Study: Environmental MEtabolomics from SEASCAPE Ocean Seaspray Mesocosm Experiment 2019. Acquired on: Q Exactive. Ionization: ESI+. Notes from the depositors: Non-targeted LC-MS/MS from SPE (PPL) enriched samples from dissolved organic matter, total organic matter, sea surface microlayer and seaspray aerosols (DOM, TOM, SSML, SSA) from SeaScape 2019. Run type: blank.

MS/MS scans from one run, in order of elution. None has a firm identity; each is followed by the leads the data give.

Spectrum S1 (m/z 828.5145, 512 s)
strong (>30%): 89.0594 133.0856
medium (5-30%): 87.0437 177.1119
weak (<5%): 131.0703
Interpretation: [M+NH4]+ of C36H74O19; best candidate, uncertain: OCCOCCOCCOCCOCCOCCOCCOCCOCCOCCOCCOCCOCCOCCOCCOCCOCCOCCO. Likely class: Organooxygen compounds.
Chance of each structure for C36H74O19 [M+NH4]+: OCCOCCOCCOCCOCCOCCOCCOCCOCCOCCOCCOCCOCCOCCOCCOCCOCCOCCO 70%; none of these 30%
Peak assignments: 177.1119 C8H17O4+; 133.0856 C6H13O3+; 131.0703 C6H11O3+; 89.0594 C4H9O2+; 87.0437 C4H7O2+

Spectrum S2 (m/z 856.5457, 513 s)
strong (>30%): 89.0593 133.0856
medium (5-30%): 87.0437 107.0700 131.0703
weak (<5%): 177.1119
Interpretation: Best ion formula, uncertain: C38H82NO19+. Likely class: Organooxygen compounds.
Chance of each structure for C38H78O19 [M+NH4]+: CCC(CO)(COCCOCCOCCOCCOCCOCCOCCOCCO)COCCOCCOCCOCCOCCOCCOCCOCCO (in silico) 8%; OCCOCCOCCOCCOCCOCCOCCOCCOCCCCOCCOCCOCCOCCOCCOCCOCCOCCOCCO 4%; none of these 88%
Peak assignments: 177.1119 C8H17O4+; 133.0856 C6H13O3+; 131.0703 C6H11O3+; 107.0700 C4H11O3+; 89.0593 C4H9O2+; 87.0437 C4H7O2+

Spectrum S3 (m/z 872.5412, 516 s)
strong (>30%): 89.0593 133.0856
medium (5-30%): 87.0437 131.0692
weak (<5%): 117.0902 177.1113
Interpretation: Likely OCCOCCOCCOCCOCCOCCOCCOCCOCCOCCOCCOCCOCCOCCOCCOCCOCCOCCOCCO (C38H78O20, [M+NH4]+).
Chance of each structure for C38H78O20 [M+NH4]+: OCCOCCOCCOCCOCCOCCOCCOCCOCCOCCOCCOCCOCCOCCOCCOCCOCCOCCOCCO 72%; none of these 28%
Peak assignments: 177.1113 C8H17O4+; 133.0856 C6H13O3+; 131.0692 C6H11O3+; 117.0902 C6H13O2+; 89.0593 C4H9O2+; 87.0437 C4H7O2+

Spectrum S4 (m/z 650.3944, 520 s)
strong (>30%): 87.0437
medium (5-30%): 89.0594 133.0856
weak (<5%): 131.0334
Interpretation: Likely CC(=O)OCCOCCOCCOCCOCCOCCOCCOCCOCCOCCOCCOCCOCCO (C28H56O15, [M+NH4]+). Likely class: Carboxylic acids and derivatives.
Chance of each structure for C28H56O15 [M+NH4]+: CC(=O)OCCOCCOCCOCCOCCOCCOCCOCCOCCOCCOCCOCCOCCO 75%; none of these 25%
Peak assignments: 133.0856 C6H13O3+; 131.0334 C5H7O4+; 89.0594 C4H9O2+; 87.0437 C4H7O2+

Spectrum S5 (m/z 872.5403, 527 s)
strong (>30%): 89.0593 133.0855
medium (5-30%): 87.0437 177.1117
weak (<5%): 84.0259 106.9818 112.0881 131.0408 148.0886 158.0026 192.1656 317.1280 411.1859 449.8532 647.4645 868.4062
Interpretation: Likely OCCOCCOCCOCCOCCOCCOCCOCCOCCOCCOCCOCCOCCOCCOCCOCCOCCOCCOCCO (C38H78O20, [M+NH4]+). Likely class: Organooxygen compounds.
Chance of each structure for C38H78O20 [M+NH4]+: OCCOCCOCCOCCOCCOCCOCCOCCOCCOCCOCCOCCOCCOCCOCCOCCOCCOCCOCCO 71%; none of these 29%
Peak assignments: 411.1859 C17H31O11+; 177.1117 C8H17O4+; 133.0855 C6H13O3+; 89.0593 C4H9O2+; 87.0437 C4H7O2+

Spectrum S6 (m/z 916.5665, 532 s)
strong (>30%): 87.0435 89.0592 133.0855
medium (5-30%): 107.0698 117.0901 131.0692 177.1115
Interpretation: Likely OCCOCCOCCOCCOCCOCCOCCOCCOCCOCCOCCOCCOCCOCCOCCOCCOCCOCCOCCOCCO (C40H82O21, [M+NH4]+). Likely class: Organooxygen compounds.
Chance of each structure for C40H82O21 [M+NH4]+: OCCOCCOCCOCCOCCOCCOCCOCCOCCOCCOCCOCCOCCOCCOCCOCCOCCOCCOCCOCCO 76%; none of these 24%
Peak assignments: 177.1115 C8H17O4+; 133.0855 C6H13O3+; 131.0692 C6H11O3+; 117.0901 C6H13O2+; 107.0698 C4H11O3+; 89.0592 C4H9O2+; 87.0435 C4H7O2+

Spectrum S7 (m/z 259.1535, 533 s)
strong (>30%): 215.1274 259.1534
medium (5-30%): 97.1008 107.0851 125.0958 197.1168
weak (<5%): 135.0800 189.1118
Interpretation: [M+H]+ of C13H22O5; best candidate, uncertain: 1,4,7-trioxacyclohexadecane-8,16-dione, O=C1CCCCCCCC(=O)OCCOCCO1.
Chance of each structure: 1,4,7-trioxacyclohexadecane-8,16-dione, O=C1CCCCCCCC(=O)OCCOCCO1 as [M+H]+ 55%; 9-[2-(2-hydroxyethoxy)ethoxy]-9-oxononanoic acid, O=C(O)CCCCCCCC(=O)OCCOCCO as [M+H-H2O]+ 5%; bis(2-hydroxyethyl) nonanedioate, O=C(CCCCCCCC(=O)OCCO)OCCO as [M+H-H2O]+ 4%; none of these 36%
Peak assignments: 259.1534 precursor; 215.1274 C11H19O4+; 197.1168 C11H17O3+; 189.1118 C9H17O4+; 135.0800 C9H11O+; 125.0958 C8H13O+; 107.0851 C8H11+; 97.1008 C7H13+

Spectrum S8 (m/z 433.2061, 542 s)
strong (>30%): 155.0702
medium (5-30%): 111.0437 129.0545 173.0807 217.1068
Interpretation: Tentatively 1,4,7,14,17,20-hexaoxacyclohexacosane-8,13,21,26-tetrone, O=C1CCCCC(=O)OCCOCCOC(=O)CCCCC(=O)OCCOCCO1 or a related isomer (C20H32O10, [M+H]+).
Chance of each structure for C20H32O10 [M+H]+: 1,4,7,14,17,20-hexaoxacyclohexacosane-8,13,21,26-tetrone, O=C1CCCCC(=O)OCCOCCOC(=O)CCCCC(=O)OCCOCCO1 39%; none of these 61%
Peak assignments: 217.1068 C10H17O5+; 173.0807 C8H13O4+; 155.0702 C8H11O3+; 129.0545 C6H9O3+; 111.0437 C6H7O2+

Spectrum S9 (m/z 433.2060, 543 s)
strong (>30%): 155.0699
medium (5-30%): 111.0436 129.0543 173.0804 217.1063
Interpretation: Tentatively 1,4,7,14,17,20-hexaoxacyclohexacosane-8,13,21,26-tetrone, O=C1CCCCC(=O)OCCOCCOC(=O)CCCCC(=O)OCCOCCO1 or a related isomer (C20H32O10, [M+H]+).
Chance of each structure for C20H32O10 [M+H]+: 1,4,7,14,17,20-hexaoxacyclohexacosane-8,13,21,26-tetrone, O=C1CCCCC(=O)OCCOCCOC(=O)CCCCC(=O)OCCOCCO1 39%; none of these 61%
Peak assignments: 217.1063 C10H17O5+; 173.0804 C8H13O4+; 155.0699 C8H11O3+; 129.0543 C6H9O3+; 111.0436 C6H7O2+

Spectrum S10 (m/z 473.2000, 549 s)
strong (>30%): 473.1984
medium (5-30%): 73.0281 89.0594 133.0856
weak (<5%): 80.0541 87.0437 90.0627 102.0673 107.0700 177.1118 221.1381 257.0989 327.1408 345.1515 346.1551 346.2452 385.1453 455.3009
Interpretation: Small ions: 133.0856 C6H13O3+, 107.0700 C4H11O3+, 89.0594 C4H9O2+, 87.0437 C4H7O2+, 73.0281 C3H5O2+. No confident formula. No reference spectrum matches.

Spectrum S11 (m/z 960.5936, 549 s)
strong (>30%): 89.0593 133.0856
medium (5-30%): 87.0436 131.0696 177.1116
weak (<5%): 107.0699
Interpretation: Likely OCCOCCOCCOCCOCCOCCOCCOCCOCCOCCOCCOCCOCCOCCOCCOCCOCCOCCOCCOCCOCCO (C42H86O22, [M+NH4]+). Likely class: Organooxygen compounds.
Chance of each structure for C42H86O22 [M+NH4]+: OCCOCCOCCOCCOCCOCCOCCOCCOCCOCCOCCOCCOCCOCCOCCOCCOCCOCCOCCOCCOCCO 77%; none of these 23%
Peak assignments: 177.1116 C8H17O4+; 133.0856 C6H13O3+; 131.0696 C6H11O3+; 107.0699 C4H11O3+; 89.0593 C4H9O2+; 87.0436 C4H7O2+

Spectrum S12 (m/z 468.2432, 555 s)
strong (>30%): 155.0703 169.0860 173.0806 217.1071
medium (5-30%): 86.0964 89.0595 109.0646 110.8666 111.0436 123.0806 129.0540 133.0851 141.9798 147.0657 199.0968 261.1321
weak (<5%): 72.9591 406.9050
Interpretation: Ion C20H38NO11+, likely [M+NH4]+ of C20H34O11; structure open. Likely class: Carboxylic acids and derivatives. A better scan would help confirm this.
Chance of each structure for C20H34O11 [M+NH4]+: O=C(O)CCCCC(=O)OCCOCCOCCOCCOC(=O)CCCCC(=O)O 6%; O=C(CCCCC(=O)OCCOCCOC(=O)CCCCC(=O)OCCO)OCCO (in silico) 4%; none of these 90%
Peak assignments: 261.1321 C12H21O6+; 217.1071 C10H17O5+; 199.0968 C10H15O4+; 173.0806 C8H13O4+; 169.0860 C9H13O3+; 155.0703 C8H11O3+; 133.0851 C6H13O3+; 129.0540 C6H9O3+; 123.0806 C8H11O+; 111.0436 C6H7O2+; 109.0646 C7H9O+; 89.0595 C4H9O2+

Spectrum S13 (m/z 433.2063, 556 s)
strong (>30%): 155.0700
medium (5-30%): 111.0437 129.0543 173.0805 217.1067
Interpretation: Tentatively 1,4,7,14,17,20-hexaoxacyclohexacosane-8,13,21,26-tetrone, O=C1CCCCC(=O)OCCOCCOC(=O)CCCCC(=O)OCCOCCO1 or a related isomer (C20H32O10, [M+H]+). Likely class: Carboxylic acids and derivatives.
Chance of each structure for C20H32O10 [M+H]+: 1,4,7,14,17,20-hexaoxacyclohexacosane-8,13,21,26-tetrone, O=C1CCCCC(=O)OCCOCCOC(=O)CCCCC(=O)OCCOCCO1 39%; none of these 61%
Peak assignments: 217.1067 C10H17O5+; 173.0805 C8H13O4+; 155.0700 C8H11O3+; 129.0543 C6H9O3+; 111.0437 C6H7O2+

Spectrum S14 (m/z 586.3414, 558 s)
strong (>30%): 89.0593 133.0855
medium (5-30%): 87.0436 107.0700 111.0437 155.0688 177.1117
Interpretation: Ion C26H52NO13+, likely [M+NH4]+ of C26H48O13; structure open.
Peak assignments: 177.1117 C8H17O4+; 155.0688 C8H11O3+; 133.0855 C6H13O3+; 111.0437 C6H7O2+; 107.0700 C4H11O3+; 89.0593 C4H9O2+; 87.0436 C4H7O2+

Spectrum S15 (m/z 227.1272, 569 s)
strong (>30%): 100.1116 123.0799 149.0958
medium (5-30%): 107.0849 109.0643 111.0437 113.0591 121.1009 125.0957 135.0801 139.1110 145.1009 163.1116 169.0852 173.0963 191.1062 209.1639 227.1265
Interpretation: Ion C12H19O4+, likely [M+H]+ of C12H18O4; structure open.
Peak assignments: 227.1265 precursor; 191.1062 C12H15O2+; 173.0963 C12H13O+; 169.0852 C9H13O3+; 163.1116 C11H15O+; 149.0958 C10H13O+; 145.1009 C11H13+; 139.1110 C9H15O+; 135.0801 C9H11O+; 125.0957 C8H13O+; 123.0799 C8H11O+; 121.1009 C9H13+; 113.0591 C6H9O2+; 111.0437 C6H7O2+; 109.0643 C7H9O+; 107.0849 C8H11+

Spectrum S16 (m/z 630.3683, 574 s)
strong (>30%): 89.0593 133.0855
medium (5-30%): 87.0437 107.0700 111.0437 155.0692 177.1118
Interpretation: Best ion formula, uncertain: C28H56NO14+.
Peak assignments: 177.1118 C8H17O4+; 155.0692 C8H11O3+; 133.0855 C6H13O3+; 111.0437 C6H7O2+; 107.0700 C4H11O3+; 89.0593 C4H9O2+; 87.0437 C4H7O2+

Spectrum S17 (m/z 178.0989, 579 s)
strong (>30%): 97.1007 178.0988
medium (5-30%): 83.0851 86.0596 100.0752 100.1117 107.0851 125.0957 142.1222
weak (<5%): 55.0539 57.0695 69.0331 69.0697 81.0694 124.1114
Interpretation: [M+H]+ of C8H16ClNO; best candidate, uncertain: 8-chlorooctanamide, NC(=O)CCCCCCCCl. Likely class: Fatty Acyls.
Chance of each structure for C8H16ClNO [M+H]+: 8-chlorooctanamide, NC(=O)CCCCCCCCl 64%; none of these 36%
Peak assignments: 178.0988 precursor; 142.1222 C8H16NO+; 124.1114 C8H14N+; 100.1117 C6H14N+; 100.0752 C5H10NO+; 97.1007 C7H13+; 86.0596 C4H8NO+; 83.0851 C6H11+; 81.0694 C6H9+; 69.0697 C5H9+; 69.0331 C4H5O+; 57.0695 C4H9+; 55.0539 C4H7+

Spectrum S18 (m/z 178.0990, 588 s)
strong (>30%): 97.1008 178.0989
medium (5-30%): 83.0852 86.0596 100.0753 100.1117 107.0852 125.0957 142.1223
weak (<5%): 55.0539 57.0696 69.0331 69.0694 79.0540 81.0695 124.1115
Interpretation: [M+H]+ of C8H16ClNO; best candidate, uncertain: 8-chlorooctanamide, NC(=O)CCCCCCCCl.
Chance of each structure for C8H16ClNO [M+H]+: 8-chlorooctanamide, NC(=O)CCCCCCCCl 64%; none of these 36%
Peak assignments: 178.0989 precursor; 142.1223 C8H16NO+; 124.1115 C8H14N+; 100.1117 C6H14N+; 100.0753 C5H10NO+; 97.1008 C7H13+; 86.0596 C4H8NO+; 83.0852 C6H11+; 81.0695 C6H9+; 79.0540 C6H7+; 69.0694 C5H9+; 69.0331 C4H5O+; 57.0696 C4H9+; 55.0539 C4H7+

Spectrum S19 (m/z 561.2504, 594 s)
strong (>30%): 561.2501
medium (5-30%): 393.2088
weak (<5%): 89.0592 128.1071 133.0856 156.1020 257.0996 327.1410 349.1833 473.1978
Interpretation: Ion C24H42NaO13+, likely [M+Na]+ of C24H42O13; structure open.
Peak assignments: 561.2501 precursor; 473.1978 C20H34NaO11+; 393.2088 C16H34NaO9+; 349.1833 C14H30NaO8+; 327.1410 C14H24NaO7+; 257.0996 C10H18NaO6+; 133.0856 C6H13O3+; 89.0592 C4H9O2+

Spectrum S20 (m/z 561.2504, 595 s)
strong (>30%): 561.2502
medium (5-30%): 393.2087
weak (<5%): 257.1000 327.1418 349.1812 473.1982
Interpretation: Ion C24H42NaO13+, likely [M+Na]+ of C24H42O13; structure open.
Peak assignments: 561.2502 precursor; 473.1982 C20H34NaO11+; 393.2087 C16H34NaO9+; 349.1812 C14H30NaO8+; 327.1418 C16H23O7+

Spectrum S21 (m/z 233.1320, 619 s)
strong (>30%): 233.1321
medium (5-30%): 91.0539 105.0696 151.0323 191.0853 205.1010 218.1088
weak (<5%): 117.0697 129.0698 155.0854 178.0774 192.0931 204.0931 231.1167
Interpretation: Best ion formula, uncertain: C18H17+.
Peak assignments: 233.1321 precursor; 218.1088 C17H14+•; 205.1010 C16H13+; 204.0931 C16H12+•; 191.0853 C15H11+; 178.0774 C14H10+•; 155.0854 C12H11+; 129.0698 C10H9+; 117.0697 C9H9+; 105.0696 C8H9+; 91.0539 C7H7+

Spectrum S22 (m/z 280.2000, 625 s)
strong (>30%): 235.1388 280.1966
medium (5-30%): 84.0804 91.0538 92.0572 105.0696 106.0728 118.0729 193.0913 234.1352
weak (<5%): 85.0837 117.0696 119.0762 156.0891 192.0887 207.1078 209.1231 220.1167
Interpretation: Small ions: 117.0696 C9H9+, 105.0696 C8H9+, 91.0538 C7H7+, 84.0804 C5H10N+. No confident formula. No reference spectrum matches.

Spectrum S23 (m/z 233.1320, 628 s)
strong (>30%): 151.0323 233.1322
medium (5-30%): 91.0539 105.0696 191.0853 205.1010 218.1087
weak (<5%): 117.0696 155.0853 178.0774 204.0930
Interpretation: Best ion formula, uncertain: C18H17+.
Peak assignments: 233.1322 precursor; 218.1087 C17H14+•; 205.1010 C16H13+; 191.0853 C15H11+; 155.0853 C12H11+; 117.0696 C9H9+; 105.0696 C8H9+; 91.0539 C7H7+

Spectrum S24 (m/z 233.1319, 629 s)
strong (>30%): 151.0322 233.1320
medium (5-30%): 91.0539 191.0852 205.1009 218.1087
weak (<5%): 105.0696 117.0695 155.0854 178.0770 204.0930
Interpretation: Best ion formula, uncertain: C18H17+.

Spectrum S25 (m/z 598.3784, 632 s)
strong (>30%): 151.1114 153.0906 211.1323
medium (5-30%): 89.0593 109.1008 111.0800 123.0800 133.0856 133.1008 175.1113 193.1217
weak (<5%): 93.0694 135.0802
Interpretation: Best ion formula, uncertain: C28H56NO12+.
Peak assignments: 211.1323 C12H19O3+; 193.1217 C12H17O2+; 175.1113 C12H15O+; 153.0906 C9H13O2+; 151.1114 C10H15O+; 135.0802 C9H11O+; 133.1008 C10H13+; 133.0856 C6H13O3+; 123.0800 C8H11O+; 111.0800 C7H11O+; 109.1008 C8H13+; 93.0694 C7H9+; 89.0593 C4H9O2+
